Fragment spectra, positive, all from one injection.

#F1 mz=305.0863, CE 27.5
56.9655	14
57.0342	12	C3H5O+
69.0341	54	C4H5O+
81.0341	20	C5H5O+
85.0290	47	C4H5O2+
93.0703	100	C7H9+
97.0288	33	C5H5O2+
98.9760	20
123.0444	12	C7H7O2+
127.0390	99	C6H7O3+
135.1169	20
139.0392	28	C7H7O3+
143.0342	34	C6H7O4+
151.0392	49	C8H7O3+
155.0338	12	C7H7O4+
179.0345	28	C9H7O4+
287.0553	21
291.0387	22
Assignment: Tentative composition C12H17O9+. Estimated probability 0.83.

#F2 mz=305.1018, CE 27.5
81.0344	4	C5H5O+
91.0549	3
95.0499	4
109.0288	8	C6H5O2+
119.0495	4	C8H7O+
123.0443	13	C7H7O2+
127.0391	52	C6H7O3+
133.0285	4	C8H5O2+
137.0598	49	C8H9O2+
139.0390	100	C7H7O3+
147.0439	22	C9H7O2+
151.0389	28	C8H7O3+
155.0346	7	C7H7O4+
179.0339	16	C9H7O4+
287.0560	7
Assignment: Tentatively Symplocosidin, COc1cc(C2Oc3cc(O)cc(O)c3CC2O)ccc1O (C16H16O6, [M+H]+). Class: Flavonoids. Estimated probability 0.51.
Possible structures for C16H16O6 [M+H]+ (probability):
0.51 Symplocosidin, COc1cc(C2Oc3cc(O)cc(O)c3CC2O)ccc1O
0.10 4'-O-Methylcatechin, COc1ccc(C2Oc3cc(O)cc(O)c3CC2O)cc1O
0.39 none of these

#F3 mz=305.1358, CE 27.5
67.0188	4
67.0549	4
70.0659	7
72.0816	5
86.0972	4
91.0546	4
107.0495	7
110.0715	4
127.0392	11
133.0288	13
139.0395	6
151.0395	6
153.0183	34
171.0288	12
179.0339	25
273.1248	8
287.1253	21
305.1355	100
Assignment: Neutral losses: H2O to 287.1253. By mass alone: 139.0395 C7H7O3+, 127.0392 C6H7O3+, 110.0715 C5H8N3+, 107.0495 C7H7O+, 91.0546 C7H7+. Formula: undetermined. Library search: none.

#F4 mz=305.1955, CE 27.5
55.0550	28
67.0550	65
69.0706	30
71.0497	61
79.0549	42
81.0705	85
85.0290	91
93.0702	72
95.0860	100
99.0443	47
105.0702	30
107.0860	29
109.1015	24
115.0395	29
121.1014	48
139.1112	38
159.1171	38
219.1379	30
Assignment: By mass alone: 159.1171 C12H15+, 121.1014 C9H13+, 115.0395 C5H7O3+, 109.1015 C8H13+, 107.0860 C8H11+, 105.0702 C8H9+, 99.0443 C5H7O2+, 95.0860 C7H11+, 93.0702 C7H9+, 85.0290 C4H5O2+, 81.0705 C6H9+, 79.0549 C6H7+, 71.0497 C4H7O+. Formula: undetermined. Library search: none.

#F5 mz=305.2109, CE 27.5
55.0550	10	C4H7+
57.0707	45	C4H9+
69.0707	27	C5H9+
81.0706	11	C6H9+
83.0861	26	C6H11+
85.0654	12	C5H9O+
89.0602	19
95.0860	14	C7H11+
105.0703	17	C8H9+
107.0861	11	C8H11+
119.0859	14	C9H11+
203.1437	20	C14H19O+
217.1227	9	C14H17O2+ loss of C5H12O
218.1298	15	C14H18O2+•
219.1391	9	C14H19O2+ loss of C5H10O
231.1381	18	C15H19O2+ loss of C4H10O
259.2062	33	C18H27O+ loss of CH2O2
287.2002	100	C19H27O2+ loss of H2O
Assignment: Ion C19H29O3+, likely [M+H]+ of C19H28O3; structure open. Estimated probability 0.84.

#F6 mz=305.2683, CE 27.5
52.0647	3
57.0706	69	C4H9+
71.0862	34	C5H11+
85.1018	24	C6H13+
89.0602	100
130.0862	21
133.0863	13
151.0965	31	C6H15O4+
234.9525	4
Assignment: Likely 2-[2-(2-undecoxyethoxy)ethoxy]ethanol, CCCCCCCCCCCOCCOCCOCCO or a close isomer (C17H36O4, [M+H]+). Class: Organooxygen compounds. Estimated probability 0.71.
Possible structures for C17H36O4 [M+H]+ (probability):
0.71 2-[2-(2-undecoxyethoxy)ethoxy]ethanol, CCCCCCCCCCCOCCOCCOCCO
0.04 2-[2-[2-(2-methyldecoxy)ethoxy]ethoxy]ethanol, CCCCCCCCC(C)COCCOCCOCCO
0.25 none of these

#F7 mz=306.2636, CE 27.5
56.0501	8	C3H6N+
56.9655	3
57.0705	6	C4H9+
58.0659	10	C3H8N+
60.0451	3	C2H6NO+
72.0813	2	C4H10N+
74.0606	6	C3H8NO+
86.0604	5	C4H8NO+
88.0762	49	C4H10NO+
104.0708	6	C4H10NO2+
132.1020	9	C6H14NO2+
137.0601	3
162.1119	2	C7H16NO3+
166.1076	3	C6H16NO4+
214.2165	37	C13H28NO+ loss of C3H8O3
217.7445	2
258.2426	13	C15H32NO2+ loss of CH4O2
306.2635	100	precursor
Assignment: Tentative composition C16H36NO4+. Estimated probability 0.89.
Possible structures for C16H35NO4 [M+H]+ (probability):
0.09 3-[decyl(2,3-dihydroxypropyl)amino]propane-1,2-diol, CCCCCCCCCCN(CC(O)CO)CC(O)CO
0.06 CCCCCCCCCC[N+]([O-])(CCO)CCOCCO (in silico)
0.85 none of these

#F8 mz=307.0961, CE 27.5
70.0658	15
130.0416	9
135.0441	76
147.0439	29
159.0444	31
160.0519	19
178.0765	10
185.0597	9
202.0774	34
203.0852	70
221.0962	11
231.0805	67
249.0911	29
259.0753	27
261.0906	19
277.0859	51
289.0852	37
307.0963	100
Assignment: Neutral losses: H2O to 289.0852, CH2O to 277.0859, CH2O2 to 261.0906, C3H2O3 to 221.0962. Formula candidates: C11H19N2O6S+, score 0.30. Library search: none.

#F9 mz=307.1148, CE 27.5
54.0528	3
95.0774	3
127.0390	4	C6H7O3+
140.9699	4
153.8856	4
245.1137	21
289.1044	51	C14H18NaO5+ loss of H2O
307.1147	100	precursor
Assignment: Tentative composition C14H20NaO6+. Estimated probability 0.74.

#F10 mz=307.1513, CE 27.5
85.0289	3	C4H5O2+
123.0655	3	C4H11O4+
131.1471	2
170.9455	2
216.2410	2
277.1414	14	C14H22NaO4+ loss of CH2O
297.8401	2
304.1298	2
307.1510	100	precursor
Assignment: Tentative composition C15H24NaO5+. Estimated probability 0.84.

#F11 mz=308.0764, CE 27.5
58.9957	5
70.0658	10	C4H8N+
76.0222	25
84.0450	20	C4H6NO+
84.0813	4
86.0972	8
116.0167	5
120.0813	11	C8H10N+
130.0652	83	C9H8N+
132.0444	17	C8H6NO+
148.0756	25	C9H10NO+
158.0598	37	C10H8NO+
162.0222	7
176.0706	100	C10H10NO2+
179.0489	7	C13H7O+
204.0649	9	C11H10NO3+
222.0762	25	C11H12NO4+ loss of C3H2O3
233.0594	4
Assignment: Ion C14H14NO7+, likely [M+H]+ of C14H13NO7; structure open. Estimated probability 0.86.

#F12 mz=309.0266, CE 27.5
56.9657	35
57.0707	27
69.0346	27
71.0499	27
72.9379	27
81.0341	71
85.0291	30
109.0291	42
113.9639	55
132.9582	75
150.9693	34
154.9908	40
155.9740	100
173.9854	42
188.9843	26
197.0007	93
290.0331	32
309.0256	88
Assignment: Formula: undetermined. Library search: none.

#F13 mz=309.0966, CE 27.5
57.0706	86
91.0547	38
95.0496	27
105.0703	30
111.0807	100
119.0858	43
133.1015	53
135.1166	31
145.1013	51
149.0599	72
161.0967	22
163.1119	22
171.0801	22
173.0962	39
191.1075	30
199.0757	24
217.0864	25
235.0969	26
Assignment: Neutral losses: C2H2O3 to 235.0969. By mass alone: 163.1119 C11H15O+, 145.1013 C11H13+, 135.1166 C10H15+, 133.1015 C10H13+, 119.0858 C9H11+, 111.0807 C7H11O+, 105.0703 C8H9+, 95.0496 C6H7O+, 91.0547 C7H7+. Formula: undetermined. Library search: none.

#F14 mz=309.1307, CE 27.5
57.0708	3	C4H9+
67.0549	9	C5H7+
79.0548	5	C6H7+
81.0703	5	C6H9+
91.0544	7	C7H7+
93.0705	5	C7H9+
95.0862	6	C7H11+
107.0495	5	C7H7O+
107.0858	5	C8H11+
109.1017	5	C8H13+
133.1015	5	C10H13+
147.0437	4	C9H7O2+
159.1176	3	C12H15+
273.1833	5
288.3190	4
291.1947	6
304.3295	5
309.1306	100	precursor
Assignment: Tentative composition C14H22NaO6+. This spectrum alone may not be enough to confirm it. Estimated probability 0.75.

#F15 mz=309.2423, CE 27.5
55.0550	32	C4H7+
57.0344	31	C3H5O+
67.0550	100	C5H7+
69.0704	32	C5H9+
79.0549	15	C6H7+
81.0705	97	C6H9+
83.0862	16	C6H11+
91.0547	21	C7H7+
93.0703	25	C7H9+
95.0860	75	C7H11+
97.1018	14	C7H13+
109.1013	31	C8H13+
119.0859	14	C9H11+
121.1010	16	C9H13+
123.1170	16	C9H15+
147.1167	12	C11H15+
217.1953	18	C16H25+ loss of C3H8O3
309.2421	80	precursor
Assignment: Tentatively the lipid MG 16:2 (C19H34O4, [M+H-H2O]+). Estimated probability 0.58.

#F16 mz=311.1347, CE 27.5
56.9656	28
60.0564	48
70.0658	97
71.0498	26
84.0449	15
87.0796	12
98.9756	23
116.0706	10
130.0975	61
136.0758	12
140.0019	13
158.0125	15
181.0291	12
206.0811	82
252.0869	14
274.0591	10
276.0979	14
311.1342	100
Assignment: Neutral losses: H2O + NH3 to 276.0979. By mass alone: 136.0758 C8H10NO+, 130.0975 C5H12N3O+, 116.0706 C5H10NO2+, 84.0449 C4H6NO+. Formula: undetermined. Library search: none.

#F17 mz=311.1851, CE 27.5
57.0707	40	C4H9+
68.9978	4	C3HO2+
83.0496	12	C5H7O+
107.0496	5	C7H7O+
109.0288	6	C6H5O2+
111.0442	23	C6H7O2+
125.0599	8	C7H9O2+
135.0444	5	C8H7O2+
153.0548	19	C8H9O3+
163.1121	5	C11H15O+
181.0499	4	C9H9O4+
181.1222	11	C11H17O2+
191.1064	13	C12H15O2+
209.1171	100	C12H17O3+
237.1119	76	C13H17O4+ loss of C4H10O
255.1224	22	C13H19O5+ loss of C4H8
293.1762	9
311.1853	11	precursor
Assignment: Ion C17H27O5+, likely [M+H]+ of C17H26O5; structure open. Estimated probability 0.90.

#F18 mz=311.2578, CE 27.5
55.0550	84	C4H7+
57.0343	30	C3H5O+
57.0707	34	C4H9+
67.0548	19	C5H7+
69.0706	94	C5H9+
71.0861	21	C5H11+
81.0704	22	C6H9+
83.0861	73	C6H11+
93.0702	14	C7H9+
95.0861	17	C7H11+
97.0654	7	C6H9O+
97.1016	45	C7H13+
107.0858	6	C8H11+
109.1014	8	C8H13+
111.1170	18	C8H15+
121.1014	12	C9H13+
135.1161	6	C10H15+
311.2577	100	precursor
Assignment: Tentatively the lipid MG 16:1 (C19H36O4, [M+H-H2O]+). Estimated probability 0.52.

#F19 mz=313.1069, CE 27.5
72.0816	19
103.0551	15	C8H7+
105.0703	9	C8H9+
121.0286	85	C7H5O2+
123.0448	17	C7H7O2+
131.0495	11	C9H7O+
149.0601	12	C9H9O2+
161.0599	13	C10H9O2+
177.0555	15	C10H9O3+
187.0390	12	C11H7O3+
189.0551	31	C11H9O3+
191.0708	21	C11H11O3+
207.0814	20	C15H11O+
219.0655	29	C12H11O4+ loss of C6H6O
228.0659	9
235.0760	22	C16H11O2+ loss of C2H6O3
267.1011	26	C17H15O3+ loss of CH2O2
313.1062	100	precursor
Assignment: Ion C18H17O5+, likely [M+H]+ of C18H16O5; structure open. Estimated probability 0.72.

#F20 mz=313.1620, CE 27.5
55.0550	1	C4H7+
56.9656	1
72.0814	1
75.9893	1
79.0547	1	C6H7+
85.0286	1	C4H5O2+
87.0446	2	C4H7O2+
91.0544	2	C7H7+
95.0858	1	C7H11+
121.0652	2	C8H9O+
125.8409	1
130.1238	1
185.0426	2	C6H10NaO5+
186.1377	1
274.0503	1
313.1619	100	precursor
Assignment: Tentative composition C14H26NaO6+. Estimated probability 0.61.

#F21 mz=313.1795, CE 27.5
60.0816	54
91.0550	100	C7H7+
133.0651	56	C9H9O+
150.1044	60	C10H14O+•
201.1286	71	C14H17O+
227.0616	64
296.0145	78
Assignment: Tentative composition C20H25O3+. Estimated probability 0.86.
Possible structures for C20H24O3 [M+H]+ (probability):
0.27 Centrolobine, COc1ccc(C2CCCC(CCc3ccc(O)cc3)O2)cc1
0.05 hexyl 4-phenylmethoxybenzoate, CCCCCCOC(=O)c1ccc(OCc2ccccc2)cc1
0.68 none of these

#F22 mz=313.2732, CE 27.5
55.0549	10	C4H7+
57.0342	26	C3H5O+
57.0707	90	C4H9+
60.0450	8
67.0550	20	C5H7+
67.8971	9
69.0706	22	C5H9+
71.0862	58	C5H11+
81.0705	25	C6H9+
83.0860	24	C6H11+
85.1017	24	C6H13+
89.0608	10
90.0556	12
93.0708	10	C7H9+
95.0859	39	C7H11+
109.1011	14	C8H13+
313.2737	100	precursor
Assignment: Likely the lipid MG 16:0 (C19H38O4, [M+H-H2O]+). Estimated probability 0.83.

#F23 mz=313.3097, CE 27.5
55.0550	43	C4H7+
56.9655	12
57.0708	50	C4H9+
67.0550	37	C5H7+
69.0705	92	C5H9+
71.0862	27	C5H11+
81.0705	100	C6H9+
83.0860	49	C6H11+
85.1020	15	C6H13+
95.0860	73	C7H11+
97.1018	37	C7H13+
105.9428	9
109.1017	42	C8H13+
111.1171	31	C8H15+
123.1170	23	C9H15+
125.1322	10	C9H17+
284.2515	11
302.9757	11
Assignment: Ion C20H41O2+, likely [M+H]+ of C20H40O2; structure open. Estimated probability 0.87.
Possible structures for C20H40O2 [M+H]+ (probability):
0.11 eicosanoate, CCCCCCCCCCCCCCCCCCCC(=O)O
0.06 [3-methyl-3-(4,8,12-trimethyltridecyl)oxiran-2-yl]methanol, CC(C)CCCC(C)CCCC(C)CCCC1(C)OC1CO
0.04 3,7,11,15-tetramethylhexadec-2-ene-1,2-diol, CC(CCCC(C)CCCC(C)CCCC(C)C)=C(O)CO
0.03 1-hydroxyicosan-3-one, CCCCCCCCCCCCCCCCCC(=O)CCO
0.76 none of these

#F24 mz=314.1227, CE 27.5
69.0341	6	C4H5O+
85.0291	5	C4H5O2+
97.0288	5	C5H5O2+
108.0810	100	C7H10N+
121.0649	14	C8H9O+
123.0682	7
124.0758	16	C7H10NO+
134.0603	8	C8H8NO+
136.0654	4
136.0755	29	C8H10NO+
152.0706	59	C8H10NO2+
314.1233	60	precursor
Assignment: Tentative composition C14H20NO7+. Estimated probability 0.52.
Possible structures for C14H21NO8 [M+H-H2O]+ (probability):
0.09 Pyridoxine + O-Hex, Cc1ncc(COC2OC(CO)C(O)C(O)C2O)c(CO)c1O
0.05 Cc1ncc(COCC2OC(O)C(O)C(O)C2O)c(CO)c1O
0.86 none of these

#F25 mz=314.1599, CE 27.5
56.0502	9	C3H6N+
70.0658	100	C4H8N+
71.0735	7
72.0814	16	C4H10N+
79.0548	15	C6H7+
81.0706	23	C6H9+
84.0451	9	C4H6NO+
84.0814	8	C5H10N+
86.0971	7	C5H12N+
93.0704	28	C7H9+
105.0704	7	C8H9+
121.1014	9	C9H13+
138.1280	15	C9H16N+
139.1353	7
169.1331	22
181.0285	8
197.1293	13
314.1592	81	precursor
Assignment: Tentative composition C15H24NO6+. Estimated probability 0.59.

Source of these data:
Species named by the depositors: Ginkgo biloba
Instrument: Q Exactive
Data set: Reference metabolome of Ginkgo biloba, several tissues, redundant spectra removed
